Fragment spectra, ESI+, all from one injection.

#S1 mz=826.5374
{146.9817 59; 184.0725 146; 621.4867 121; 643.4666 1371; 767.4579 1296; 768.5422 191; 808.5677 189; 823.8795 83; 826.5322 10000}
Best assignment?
C46H78NNaO8P+; most likely C46H78NO8P as [M+Na]+. No structure assigned. Retention time: 338 s.

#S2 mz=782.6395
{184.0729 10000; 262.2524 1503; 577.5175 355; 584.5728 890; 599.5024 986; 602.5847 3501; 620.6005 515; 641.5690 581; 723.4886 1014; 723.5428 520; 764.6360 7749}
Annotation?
Neutral losses: H2O to 764.6360, C6H12O6 to 602.5847. Formula: undetermined. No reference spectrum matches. Retention time: 457 s.

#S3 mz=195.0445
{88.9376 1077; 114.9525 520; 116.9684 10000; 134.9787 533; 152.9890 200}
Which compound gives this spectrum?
Likely inorganic or metal-containing ion. Retention time: 482 s.

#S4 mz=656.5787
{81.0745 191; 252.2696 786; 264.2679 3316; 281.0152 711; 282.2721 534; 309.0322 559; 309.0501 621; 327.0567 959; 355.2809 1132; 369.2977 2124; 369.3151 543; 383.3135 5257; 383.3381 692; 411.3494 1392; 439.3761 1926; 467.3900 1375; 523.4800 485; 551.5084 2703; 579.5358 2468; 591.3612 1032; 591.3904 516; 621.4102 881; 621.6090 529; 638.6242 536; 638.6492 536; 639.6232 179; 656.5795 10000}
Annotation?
Composition C39H78NO6+; not identified further. Retention time: 535 s.

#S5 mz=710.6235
{135.1170 135 [C10H15+]; 183.1746 78; 239.2411 89; 339.2923 107; 367.3294 111; 369.3511 1116 [C27H45+]; 395.3687 460; 411.3236 293; 411.3465 2494 [C25H47O4+]; 437.3599 2969; 439.3790 1144 [C27H51O4+]; 465.3766 187; 465.3944 334 [C29H53O4+]; 467.4096 188 [C29H55O4+]; 493.4194 161; 493.4384 579; 495.4403 64; 521.4819 529; 549.4805 1614 [C34H63NO4+•]; 577.5123 2632 [C36H67NO4+•]; 605.5472 285 [C39H73O4+ (C4H11NO2 lost)]; 647.5912 147; 669.2299 449; 669.2646 299; 674.6975 301; 675.4272 1053; 675.6290 752; 692.6721 762; 692.6960 147; 710.6316 10000 [C43H84NO6+ precursor]}
Annotation?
Composition C43H84NO6+; not identified further. Retention time: 556 s.

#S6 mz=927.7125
{59.0637 6146; 184.0792 2003; 195.0375 3093; 616.4856 1833; 640.6068 7474 [C43H78NO2+]; 733.5461 10000 [C39H78N2O8P+ (C13H22O lost)]; 733.5805 1999 [C41H82O8P+ (C11H18N2O lost)]; 733.6283 8000; 867.5842 2174; 869.7422 8704; 910.7635 2229}
Which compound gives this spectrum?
Probably PC 44:4;O, C52H96NO9P, as [M+NH4]+. Retention time: 557 s.

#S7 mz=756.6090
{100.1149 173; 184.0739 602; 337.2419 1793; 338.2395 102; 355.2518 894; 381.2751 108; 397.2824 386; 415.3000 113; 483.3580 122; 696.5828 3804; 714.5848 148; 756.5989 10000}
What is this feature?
Tentative composition C45H83NNaO6+. This ion alone may not settle the call. Retention time: 559 s.

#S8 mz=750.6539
{59.0647 279; 88.0823 182; 257.2110 69; 263.2379 52; 339.2843 298; 451.3769 1757 [C28H51O4+]; 453.3947 1010 [C28H53O4+]; 463.3767 186 [C29H51O4+]; 477.3935 1029 [C30H53O4+]; 479.3990 590 [C29H53NO4+•]; 479.4162 425; 491.4142 72 [C31H55O4+]; 493.4245 838 [C31H57O4+]; 505.4206 194; 505.4435 339; 507.4375 1248; 512.5014 195 [C32H66NO3+]; 519.4236 614; 521.4423 197 [C32H59NO4+•]; 522.5173 222; 547.4707 378 [C35H63O4+]; 549.4851 945 [C35H65O4+]; 561.4766 77; 563.5093 461; 575.4899 905 [C36H65NO4+•]; 575.5148 207; 603.5346 397 [C39H71O4+ (C7H17NO2 lost)]; 651.6592 110; 709.3661 1205; 715.5858 548; 715.6450 58; 715.6786 346; 732.7202 1462; 733.6403 292 [C46H85O6+ (NH3 lost)]; 733.6929 233; 750.6577 10000 [C46H88NO6+ precursor]}
What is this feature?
Tentative composition C46H88NO6+. Retention time: 569 s.

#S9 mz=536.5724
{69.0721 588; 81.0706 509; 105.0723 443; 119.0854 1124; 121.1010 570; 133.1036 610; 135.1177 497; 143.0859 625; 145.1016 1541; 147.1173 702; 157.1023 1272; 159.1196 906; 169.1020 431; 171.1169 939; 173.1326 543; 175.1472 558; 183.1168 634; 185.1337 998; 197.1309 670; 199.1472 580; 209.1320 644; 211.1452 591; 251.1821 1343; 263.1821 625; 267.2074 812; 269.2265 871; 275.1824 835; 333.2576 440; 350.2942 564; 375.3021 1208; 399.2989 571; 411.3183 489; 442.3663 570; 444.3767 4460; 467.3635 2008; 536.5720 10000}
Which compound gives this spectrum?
Fragments with one fitting formula: 173.1326 C13H17+, 171.1169 C13H15+, 169.1020 C13H13+, 157.1023 C12H13+, 147.1173 C11H15+, 145.1016 C11H13+, 143.0859 C11H11+, 135.1177 C10H15+, 121.1010 C9H13+, 119.0854 C9H11+, 81.0706 C6H9+. Formula: undetermined. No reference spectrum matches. Retention time: 579 s.

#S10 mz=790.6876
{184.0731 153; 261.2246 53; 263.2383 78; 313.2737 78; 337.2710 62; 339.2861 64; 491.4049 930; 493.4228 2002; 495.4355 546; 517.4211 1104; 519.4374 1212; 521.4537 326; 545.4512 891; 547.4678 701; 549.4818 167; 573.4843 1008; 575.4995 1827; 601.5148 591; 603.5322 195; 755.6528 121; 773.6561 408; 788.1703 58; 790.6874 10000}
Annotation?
Composition C49H92NO6+; not identified further. A better scan would help confirm this. Retention time: 581 s.

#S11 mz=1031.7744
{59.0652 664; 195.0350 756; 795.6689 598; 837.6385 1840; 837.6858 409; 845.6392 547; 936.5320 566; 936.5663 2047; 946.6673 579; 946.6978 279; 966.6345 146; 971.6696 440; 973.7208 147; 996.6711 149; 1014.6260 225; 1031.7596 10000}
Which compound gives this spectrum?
Composition C67H103N2O6+; not identified further. This ion alone may not settle the call. Retention time: 583 s.

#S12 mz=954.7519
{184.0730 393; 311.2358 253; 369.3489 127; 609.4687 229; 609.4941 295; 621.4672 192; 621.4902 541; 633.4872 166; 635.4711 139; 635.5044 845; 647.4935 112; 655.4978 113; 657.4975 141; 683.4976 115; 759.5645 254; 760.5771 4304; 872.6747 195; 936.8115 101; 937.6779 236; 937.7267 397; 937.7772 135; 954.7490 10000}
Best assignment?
Tentative composition C62H100NO6+. Retention time: 585 s.

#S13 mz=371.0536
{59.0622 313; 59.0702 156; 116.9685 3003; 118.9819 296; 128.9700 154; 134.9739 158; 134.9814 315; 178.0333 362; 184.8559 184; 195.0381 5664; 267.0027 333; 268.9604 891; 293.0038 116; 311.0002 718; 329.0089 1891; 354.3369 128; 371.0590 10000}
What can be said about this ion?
Likely metal adduct ion. Retention time: 591 s.

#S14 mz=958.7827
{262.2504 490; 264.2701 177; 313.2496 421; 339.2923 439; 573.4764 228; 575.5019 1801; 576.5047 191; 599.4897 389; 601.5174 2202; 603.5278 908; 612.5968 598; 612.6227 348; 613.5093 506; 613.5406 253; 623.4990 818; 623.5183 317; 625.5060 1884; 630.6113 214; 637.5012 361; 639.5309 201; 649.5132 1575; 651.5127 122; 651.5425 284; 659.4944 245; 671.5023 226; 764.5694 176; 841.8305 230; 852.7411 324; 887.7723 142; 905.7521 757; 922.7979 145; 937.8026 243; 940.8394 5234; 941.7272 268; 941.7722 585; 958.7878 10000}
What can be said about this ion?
Tentative composition C62H104NO6+. Retention time: 613 s.

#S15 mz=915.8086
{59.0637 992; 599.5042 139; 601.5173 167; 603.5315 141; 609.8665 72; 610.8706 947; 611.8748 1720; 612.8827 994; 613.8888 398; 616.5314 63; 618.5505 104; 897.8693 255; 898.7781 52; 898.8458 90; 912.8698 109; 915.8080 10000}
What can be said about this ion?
Tentative composition C58H108NO6+. What was isolated is the M+1 isotope of that ion. Retention time: 631 s.

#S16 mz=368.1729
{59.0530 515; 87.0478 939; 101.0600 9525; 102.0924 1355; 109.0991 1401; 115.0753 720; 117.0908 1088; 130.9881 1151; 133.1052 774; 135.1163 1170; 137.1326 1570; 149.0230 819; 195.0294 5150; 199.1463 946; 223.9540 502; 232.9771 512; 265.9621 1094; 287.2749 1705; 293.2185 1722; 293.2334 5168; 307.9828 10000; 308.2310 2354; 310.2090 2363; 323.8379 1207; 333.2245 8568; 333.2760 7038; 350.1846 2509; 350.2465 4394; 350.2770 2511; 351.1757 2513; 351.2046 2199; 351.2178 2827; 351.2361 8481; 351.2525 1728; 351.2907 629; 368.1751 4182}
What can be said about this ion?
Fragments with one fitting formula: 137.1326 C10H17+, 102.0924 C5H12NO+. Formula: undetermined. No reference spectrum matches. Retention time: 663 s.

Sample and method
Organism: Homo sapiens
Sample metadata: material: serum; clinical group: no significant arthralgia, stayed on therapy; method: positive mode; time: baseline; treatment: before aromatase inhibitor therapy
Data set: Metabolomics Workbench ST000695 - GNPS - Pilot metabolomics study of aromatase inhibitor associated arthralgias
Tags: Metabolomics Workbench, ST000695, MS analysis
